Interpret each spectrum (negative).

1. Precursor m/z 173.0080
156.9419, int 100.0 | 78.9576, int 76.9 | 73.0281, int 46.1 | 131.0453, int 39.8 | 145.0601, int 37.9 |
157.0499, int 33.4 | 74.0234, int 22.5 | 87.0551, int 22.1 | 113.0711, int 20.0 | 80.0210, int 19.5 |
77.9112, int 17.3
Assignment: Ion formula C6H5O6-; adduct and structure open. A better scan would help confirm this. Some main peaks are unassigned, so the spectrum may be mixed. Retention time: 6.1 min. Energy setting: 35.

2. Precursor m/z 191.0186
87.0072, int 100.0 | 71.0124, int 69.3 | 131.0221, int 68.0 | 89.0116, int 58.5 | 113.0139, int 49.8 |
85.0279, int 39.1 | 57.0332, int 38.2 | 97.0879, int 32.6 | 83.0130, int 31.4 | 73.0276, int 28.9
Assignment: Best ion formula, uncertain: C6H7O7-. A better scan would help confirm this. Some main peaks are unassigned, so the spectrum may be mixed. Retention time: 6.2 min. Energy setting: 35.

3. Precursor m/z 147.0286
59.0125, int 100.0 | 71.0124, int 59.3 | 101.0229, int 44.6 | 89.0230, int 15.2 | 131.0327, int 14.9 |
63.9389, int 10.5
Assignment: Best ion formula, uncertain: C5H7O5-. Retention time: 6.4 min. Energy setting: 35.

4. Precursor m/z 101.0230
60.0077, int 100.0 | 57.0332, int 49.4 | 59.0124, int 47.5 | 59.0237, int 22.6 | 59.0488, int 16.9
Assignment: Neutral losses: C2H2O to 59.0124, CO2 to 57.0332. Retention time: 6.5 min. Energy setting: 35.

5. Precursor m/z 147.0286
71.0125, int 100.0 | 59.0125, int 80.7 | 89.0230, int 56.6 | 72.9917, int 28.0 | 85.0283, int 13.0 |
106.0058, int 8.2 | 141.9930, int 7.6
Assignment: Best ion formula, uncertain: C5H7O5-. Retention time: 6.9 min. Energy setting: 35.

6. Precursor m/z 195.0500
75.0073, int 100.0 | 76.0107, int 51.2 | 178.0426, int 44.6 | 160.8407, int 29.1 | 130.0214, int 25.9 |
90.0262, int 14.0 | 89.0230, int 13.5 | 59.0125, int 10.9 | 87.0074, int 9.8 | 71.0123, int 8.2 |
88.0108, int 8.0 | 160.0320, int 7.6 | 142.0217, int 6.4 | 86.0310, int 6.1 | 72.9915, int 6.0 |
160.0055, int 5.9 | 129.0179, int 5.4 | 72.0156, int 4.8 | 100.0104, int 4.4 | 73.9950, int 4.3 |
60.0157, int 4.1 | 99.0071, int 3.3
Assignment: Ion formula C6H11O7-; adduct and structure open. A better scan would help confirm this. Some main peaks are unassigned, so the spectrum may be mixed. Retention time: 6.9 min. Energy setting: 35.

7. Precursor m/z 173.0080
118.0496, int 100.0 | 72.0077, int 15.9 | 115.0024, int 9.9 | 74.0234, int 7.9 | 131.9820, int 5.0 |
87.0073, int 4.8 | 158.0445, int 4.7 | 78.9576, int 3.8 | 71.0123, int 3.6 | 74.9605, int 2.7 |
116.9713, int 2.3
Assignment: Ion formula C6H5O6-; adduct and structure open. A better scan would help confirm this. Some main peaks are unassigned, so the spectrum may be mixed. Retention time: 6.9 min. Energy setting: 35.

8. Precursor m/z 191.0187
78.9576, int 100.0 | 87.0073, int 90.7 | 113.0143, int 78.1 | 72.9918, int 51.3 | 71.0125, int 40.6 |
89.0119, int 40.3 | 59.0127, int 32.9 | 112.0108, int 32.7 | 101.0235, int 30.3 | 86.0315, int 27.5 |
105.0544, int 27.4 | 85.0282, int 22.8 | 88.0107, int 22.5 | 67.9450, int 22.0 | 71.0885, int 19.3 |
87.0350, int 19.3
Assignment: Best ion formula, uncertain: C6H7O7-. Some main peaks are unassigned, so the spectrum may be mixed. Retention time: 7.1 min. Energy setting: 35.

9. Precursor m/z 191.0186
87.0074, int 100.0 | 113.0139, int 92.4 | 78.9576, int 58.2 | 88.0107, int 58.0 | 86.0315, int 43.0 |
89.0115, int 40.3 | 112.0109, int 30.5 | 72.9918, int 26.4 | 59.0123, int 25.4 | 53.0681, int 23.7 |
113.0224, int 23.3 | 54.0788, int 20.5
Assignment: Best ion formula, uncertain: C6H7O7-. Some main peaks are unassigned, so the spectrum may be mixed. Retention time: 7.5 min. Energy setting: 35.

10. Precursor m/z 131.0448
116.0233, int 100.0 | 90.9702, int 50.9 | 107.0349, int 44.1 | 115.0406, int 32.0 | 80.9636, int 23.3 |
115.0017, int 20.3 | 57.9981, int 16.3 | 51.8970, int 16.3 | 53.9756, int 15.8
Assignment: No annotation. Retention time: 7.7 min. Energy setting: 35.

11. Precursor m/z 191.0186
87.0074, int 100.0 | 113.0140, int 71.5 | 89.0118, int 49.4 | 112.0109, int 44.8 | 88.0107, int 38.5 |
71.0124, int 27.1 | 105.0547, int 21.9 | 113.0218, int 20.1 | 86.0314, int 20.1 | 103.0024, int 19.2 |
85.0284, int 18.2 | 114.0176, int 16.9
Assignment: Best ion formula, uncertain: C6H7O7-. Some main peaks are unassigned, so the spectrum may be mixed. Retention time: 7.9 min. Energy setting: 35.

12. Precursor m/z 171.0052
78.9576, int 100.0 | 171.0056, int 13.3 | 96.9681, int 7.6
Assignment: C3H8O6P-; most likely C3H9O6P as [M-H]-. No structure assigned. Retention time: 8.2 min. Energy setting: 35.

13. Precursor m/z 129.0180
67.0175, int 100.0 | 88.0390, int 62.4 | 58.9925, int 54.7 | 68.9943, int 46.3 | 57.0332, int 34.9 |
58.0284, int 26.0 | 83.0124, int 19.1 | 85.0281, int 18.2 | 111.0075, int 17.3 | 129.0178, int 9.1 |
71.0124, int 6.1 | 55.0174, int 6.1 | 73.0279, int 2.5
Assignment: Neutral losses: H2O to 111.0075, CO2 to 85.0281, CH2O2 to 83.0124. Retention time: 8.3 min. Energy setting: 35.

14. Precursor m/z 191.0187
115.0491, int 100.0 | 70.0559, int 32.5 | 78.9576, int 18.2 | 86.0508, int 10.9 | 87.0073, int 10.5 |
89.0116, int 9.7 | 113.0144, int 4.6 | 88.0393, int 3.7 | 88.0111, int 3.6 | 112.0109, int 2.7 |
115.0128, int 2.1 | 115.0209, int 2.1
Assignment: Best ion formula, uncertain: C6H7O7-. Another ion of the same compound would help confirm this. Some main peaks are unassigned, so the spectrum may be mixed. Retention time: 8.5 min. Energy setting: 35.

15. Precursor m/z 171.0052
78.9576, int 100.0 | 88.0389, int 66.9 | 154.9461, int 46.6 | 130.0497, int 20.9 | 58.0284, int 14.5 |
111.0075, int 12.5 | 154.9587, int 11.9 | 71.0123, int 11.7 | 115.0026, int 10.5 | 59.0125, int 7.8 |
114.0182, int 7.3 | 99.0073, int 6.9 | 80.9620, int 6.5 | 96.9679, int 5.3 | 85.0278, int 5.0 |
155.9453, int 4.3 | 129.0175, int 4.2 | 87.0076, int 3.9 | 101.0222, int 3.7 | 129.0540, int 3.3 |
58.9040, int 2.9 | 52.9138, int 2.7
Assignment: Ion formula C3H8O6P-; adduct and structure open. A better scan would help confirm this. Retention time: 8.6 min. Energy setting: 35.

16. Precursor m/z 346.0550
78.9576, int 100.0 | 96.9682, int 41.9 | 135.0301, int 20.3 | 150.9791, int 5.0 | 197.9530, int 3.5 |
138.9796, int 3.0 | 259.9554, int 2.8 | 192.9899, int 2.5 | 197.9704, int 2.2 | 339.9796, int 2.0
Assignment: Best ion formula, uncertain: C9H17NO11P-. Another ion of the same compound would help confirm this. Retention time: 8.7 min. Energy setting: 35.

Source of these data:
Organism or sample type: Mus musculus
Acquired on: Thermo Q Exactive Orbitrap
Preparation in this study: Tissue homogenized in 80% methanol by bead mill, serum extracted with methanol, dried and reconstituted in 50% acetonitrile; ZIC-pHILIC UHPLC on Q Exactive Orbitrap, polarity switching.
Health: normal pregnancy (euglycemic)
Material: fetal brain
Time: embryonic day 15
Treatment: 13C-glucose infusion of dam for 3 hours
Genotype: wild type dam
Study: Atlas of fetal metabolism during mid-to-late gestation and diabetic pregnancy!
